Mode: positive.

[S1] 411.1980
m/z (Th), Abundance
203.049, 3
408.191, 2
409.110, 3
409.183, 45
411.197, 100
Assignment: Ion formula probably C19H32NaO8+. A better scan would help confirm this. Retention 141 s.

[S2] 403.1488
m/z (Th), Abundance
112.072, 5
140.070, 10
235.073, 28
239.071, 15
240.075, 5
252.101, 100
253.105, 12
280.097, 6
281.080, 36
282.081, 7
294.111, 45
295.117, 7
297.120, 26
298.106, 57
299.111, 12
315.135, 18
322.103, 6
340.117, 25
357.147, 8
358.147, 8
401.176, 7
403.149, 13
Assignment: Ion formula probably C20H23N2O7+. Retention 134 s.
Chance of each structure for C20H22N2O7 [M+H]+: 12% CC(=O)NC(Cc1ccc(O)c(-c2cc(CC(N)C(=O)O)ccc2O)c1)C(=O)O (in silico); 88% not listed
Fragment ions: 140.070 C7H10NO2+; 235.073 C11H11N2O4+; 239.071 C15H11O3+; 252.101 C16H14NO2+; 280.097 C17H14NO3+; 281.080 C17H13O4+; 294.111 C18H16NO3+; 298.106 C17H16NO4+; 315.135 C17H19N2O4+ (C3H4O3 lost); 340.117 C19H18NO5+ (CH5NO2 lost); 357.147 C19H21N2O5+ (CH2O2 lost); 403.149 C20H23N2O7+ precursor

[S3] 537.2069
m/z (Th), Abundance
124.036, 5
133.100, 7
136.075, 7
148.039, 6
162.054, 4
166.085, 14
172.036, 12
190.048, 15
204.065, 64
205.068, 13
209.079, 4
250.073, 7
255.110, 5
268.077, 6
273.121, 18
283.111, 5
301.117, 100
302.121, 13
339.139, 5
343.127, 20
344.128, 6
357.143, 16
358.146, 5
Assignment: Ion formula probably C25H33N2O11+. Retention 159 s.
Fragment ions: 136.075 C8H10NO+; 148.039 C8H6NO2+; 162.054 C9H8NO2+; 204.065 C11H10NO3+; 209.079 C11H13O4+; 268.077 C19H10NO+; 301.117 C16H17N2O4+; 357.143 C19H21N2O5+

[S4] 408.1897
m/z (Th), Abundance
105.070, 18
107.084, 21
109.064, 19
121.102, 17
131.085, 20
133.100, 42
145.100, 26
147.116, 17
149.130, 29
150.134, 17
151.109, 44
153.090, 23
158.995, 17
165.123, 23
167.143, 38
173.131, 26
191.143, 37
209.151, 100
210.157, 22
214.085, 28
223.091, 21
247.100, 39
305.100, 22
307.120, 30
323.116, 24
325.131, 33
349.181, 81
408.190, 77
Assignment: Fragments with one fitting formula: 131.085 C10H11+, 121.102 C9H13+, 105.070 C8H9+. Retention 140 s.

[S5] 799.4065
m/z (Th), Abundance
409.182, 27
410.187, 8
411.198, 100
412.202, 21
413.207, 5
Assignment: Ion formula probably C38H64NaO16+. Retention 139 s.

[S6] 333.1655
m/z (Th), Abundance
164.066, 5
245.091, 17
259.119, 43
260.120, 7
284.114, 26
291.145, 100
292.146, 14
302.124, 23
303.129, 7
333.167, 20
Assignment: C15H21N6O3+; most likely C15H20N6O3 as [M+H]+. No structure assigned. Retention 162 s.
Fragment ions: 245.091 C13H13N2O3+ (C2H8N4 lost); 259.119 C13H15N4O2+ (C2H6N2O lost); 284.114 C14H14N5O2+ (CH7NO lost); 291.145 C14H19N4O3+ (CH2N2 lost); 302.124 C14H16N5O3+ (CH5N lost); 333.167 C15H21N6O3+ precursor

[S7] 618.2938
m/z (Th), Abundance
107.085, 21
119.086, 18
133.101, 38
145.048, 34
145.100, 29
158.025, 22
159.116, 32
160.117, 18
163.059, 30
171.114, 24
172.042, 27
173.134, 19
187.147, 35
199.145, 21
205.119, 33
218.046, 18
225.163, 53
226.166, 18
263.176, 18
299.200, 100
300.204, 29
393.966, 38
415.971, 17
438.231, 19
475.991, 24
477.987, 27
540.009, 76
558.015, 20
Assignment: Ion formula probably C29H48NO11S+. A better scan would help confirm this. Retention 178 s.

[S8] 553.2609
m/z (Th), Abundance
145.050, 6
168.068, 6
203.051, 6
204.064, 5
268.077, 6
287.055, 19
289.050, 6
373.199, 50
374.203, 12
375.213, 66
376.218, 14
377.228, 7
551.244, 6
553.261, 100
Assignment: Ion formula probably C26H42NaO11+. Retention 175 s.
Fragment ions: 145.050 C6H9O4+; 373.199 C20H30NaO5+; 377.228 C20H34NaO5+; 553.261 C26H42NaO11+ precursor

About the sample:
Sample origin: Capsicum annuum
Mass spectrometer: maXis
Sample: method: maXis QTOF, C18, positive mode; material: fresh fruit
Title: 3D Nightshade MaXis
Repository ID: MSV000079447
